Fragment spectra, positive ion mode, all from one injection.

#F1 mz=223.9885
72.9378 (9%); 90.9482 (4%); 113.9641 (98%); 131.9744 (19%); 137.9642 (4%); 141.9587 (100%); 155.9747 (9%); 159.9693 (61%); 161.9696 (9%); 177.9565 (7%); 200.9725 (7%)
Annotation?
Likely inorganic or metal-containing ion. (p = 0.80). Elutes at 314 s.

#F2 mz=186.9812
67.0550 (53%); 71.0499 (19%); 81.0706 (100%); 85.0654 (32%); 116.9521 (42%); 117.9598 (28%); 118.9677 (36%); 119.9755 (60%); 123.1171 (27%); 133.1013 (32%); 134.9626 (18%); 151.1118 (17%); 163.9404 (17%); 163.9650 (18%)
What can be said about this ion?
Likely inorganic or metal-containing ion. A better scan would help confirm this. (p = 0.78). Elutes at 316 s.

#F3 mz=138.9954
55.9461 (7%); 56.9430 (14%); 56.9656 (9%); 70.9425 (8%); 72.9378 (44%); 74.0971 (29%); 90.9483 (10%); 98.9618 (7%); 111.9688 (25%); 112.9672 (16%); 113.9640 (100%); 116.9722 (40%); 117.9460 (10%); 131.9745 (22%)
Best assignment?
Likely inorganic or metal-containing ion. (p = 0.80). Elutes at 308 s.

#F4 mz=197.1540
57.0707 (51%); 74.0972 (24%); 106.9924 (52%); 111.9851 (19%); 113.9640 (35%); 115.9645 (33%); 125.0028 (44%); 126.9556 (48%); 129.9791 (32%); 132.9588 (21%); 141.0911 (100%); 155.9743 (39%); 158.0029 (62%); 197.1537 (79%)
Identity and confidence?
Ion formula probably C12H21O2+. Much of the strong signal is not assigned to this ion. Elutes at 300 s.

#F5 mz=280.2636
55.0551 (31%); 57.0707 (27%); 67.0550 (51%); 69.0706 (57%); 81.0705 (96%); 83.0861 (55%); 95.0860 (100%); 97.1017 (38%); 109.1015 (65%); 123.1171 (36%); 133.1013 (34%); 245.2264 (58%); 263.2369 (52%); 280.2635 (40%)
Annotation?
Tentatively the lipid FA 18:2 amide (C18H33NO, [M+H]+). (p = 0.66). Elutes at 313 s.
Peak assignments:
  55.0551: C4H7+
  57.0707: C4H9+
  67.0550: C5H7+
  69.0706: C5H9+
  81.0705: C6H9+
  83.0861: C6H11+
  95.0860: C7H11+
  97.1017: C7H13+
  109.1015: C8H13+
  123.1171: C9H15+
  133.1013: C10H13+
  245.2264: C18H29+ (H2O + NH3 lost)
  263.2369: C18H31O+ (NH3 lost)
  280.2635: C18H34NO+ precursor

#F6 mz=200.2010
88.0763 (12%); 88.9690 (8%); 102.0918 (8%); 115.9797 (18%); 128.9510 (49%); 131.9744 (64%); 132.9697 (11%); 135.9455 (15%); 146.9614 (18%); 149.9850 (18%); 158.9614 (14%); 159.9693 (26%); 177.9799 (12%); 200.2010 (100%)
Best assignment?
The ion is C12H26NO+. A better scan would help confirm this. Much of the strong signal is not assigned to this ion. Elutes at 308 s.

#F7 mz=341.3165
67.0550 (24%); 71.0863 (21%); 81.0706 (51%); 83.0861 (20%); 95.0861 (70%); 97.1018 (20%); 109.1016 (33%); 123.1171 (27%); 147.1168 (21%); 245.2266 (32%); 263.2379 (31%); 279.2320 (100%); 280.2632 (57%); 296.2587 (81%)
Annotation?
Ion formula probably C20H41N2O2+. This ion alone may not settle the call. (p = 0.79). Elutes at 314 s.
Peak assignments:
  67.0550: C5H7+
  71.0863: C5H11+
  81.0706: C6H9+
  83.0861: C6H11+
  95.0861: C7H11+
  97.1018: C7H13+
  109.1016: C8H13+
  123.1171: C9H15+
  147.1168: C11H15+
  245.2266: C18H29+ (C2H12N2O2 lost)
  263.2379: C18H31O+ (C2H10N2O lost)
  296.2587: C18H34NO2+ (C2H7N lost)

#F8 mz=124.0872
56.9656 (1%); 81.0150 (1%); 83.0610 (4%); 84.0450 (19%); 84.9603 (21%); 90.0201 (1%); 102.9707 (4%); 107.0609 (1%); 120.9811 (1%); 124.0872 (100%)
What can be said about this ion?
Ion formula probably C6H10N3+. A better scan would help confirm this. Elutes at 315 s.

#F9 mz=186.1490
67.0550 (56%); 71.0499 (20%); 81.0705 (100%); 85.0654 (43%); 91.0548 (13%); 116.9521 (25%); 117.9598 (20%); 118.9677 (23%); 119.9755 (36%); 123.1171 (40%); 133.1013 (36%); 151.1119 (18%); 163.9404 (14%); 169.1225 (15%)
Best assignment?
Ion C10H20NO2+, likely [M+NH4]+ of C10H16O2; structure open. (p = 0.78). Elutes at 316 s.
Peak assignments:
  67.0550: C5H7+
  71.0499: C4H7O+
  81.0705: C6H9+
  85.0654: C5H9O+
  91.0548: C7H7+ (C3H13NO2 lost)
  123.1171: C9H15+ (CH5NO2 lost)
  133.1013: C10H13+ (2 H2O + NH3 lost)
  151.1119: C10H15O+ (H2O + NH3 lost)
  169.1225: C10H17O2+ (NH3 lost)

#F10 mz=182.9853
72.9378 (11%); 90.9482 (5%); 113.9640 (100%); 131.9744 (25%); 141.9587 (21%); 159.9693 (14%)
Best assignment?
Likely inorganic or metal-containing ion. (p = 0.80). Elutes at 298 s.

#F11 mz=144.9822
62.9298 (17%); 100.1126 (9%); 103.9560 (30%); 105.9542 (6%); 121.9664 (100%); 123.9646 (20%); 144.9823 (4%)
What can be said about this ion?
Likely inorganic or metal-containing ion. (p = 0.80). Elutes at 304 s.

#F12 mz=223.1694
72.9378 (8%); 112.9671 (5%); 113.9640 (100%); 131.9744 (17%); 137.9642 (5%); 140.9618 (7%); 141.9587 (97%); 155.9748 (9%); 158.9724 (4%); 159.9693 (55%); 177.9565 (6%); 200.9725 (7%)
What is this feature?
Ion C14H23O2+, likely [M+H]+ of C14H22O2; structure open. Much of the strong signal is not assigned to this ion. Elutes at 300 s.

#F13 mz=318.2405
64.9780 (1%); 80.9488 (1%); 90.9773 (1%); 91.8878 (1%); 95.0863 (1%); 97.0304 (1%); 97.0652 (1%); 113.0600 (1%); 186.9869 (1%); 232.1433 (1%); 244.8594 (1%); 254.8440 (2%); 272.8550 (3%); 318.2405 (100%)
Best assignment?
The ion is C18H33NNaO2+. This ion alone may not settle the call. Elutes at 314 s.

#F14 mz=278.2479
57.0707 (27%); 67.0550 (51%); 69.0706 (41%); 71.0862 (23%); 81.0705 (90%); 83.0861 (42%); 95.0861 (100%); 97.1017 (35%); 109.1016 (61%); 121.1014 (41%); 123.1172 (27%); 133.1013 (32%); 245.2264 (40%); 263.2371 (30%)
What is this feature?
Ion formula probably C18H32NO+. (p = 0.90). Elutes at 302 s.
Peak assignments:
  57.0707: C4H9+
  67.0550: C5H7+
  69.0706: C5H9+
  71.0862: C5H11+
  81.0705: C6H9+
  83.0861: C6H11+
  95.0861: C7H11+
  97.1017: C7H13+
  109.1016: C8H13+
  121.1014: C9H13+
  123.1172: C9H15+
  133.1013: C10H13+

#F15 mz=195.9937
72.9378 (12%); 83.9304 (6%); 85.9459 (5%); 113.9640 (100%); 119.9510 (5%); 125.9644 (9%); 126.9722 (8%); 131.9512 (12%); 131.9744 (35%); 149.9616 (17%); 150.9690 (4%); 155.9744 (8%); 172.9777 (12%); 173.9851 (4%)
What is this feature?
Likely inorganic or metal-containing ion. (p = 0.80). Elutes at 313 s.

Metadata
Instrument: Q Exactive
Study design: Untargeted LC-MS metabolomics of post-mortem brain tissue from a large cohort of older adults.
This injection: run type: blank
Project: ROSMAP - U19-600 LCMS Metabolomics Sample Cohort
Keywords: brain
Accession: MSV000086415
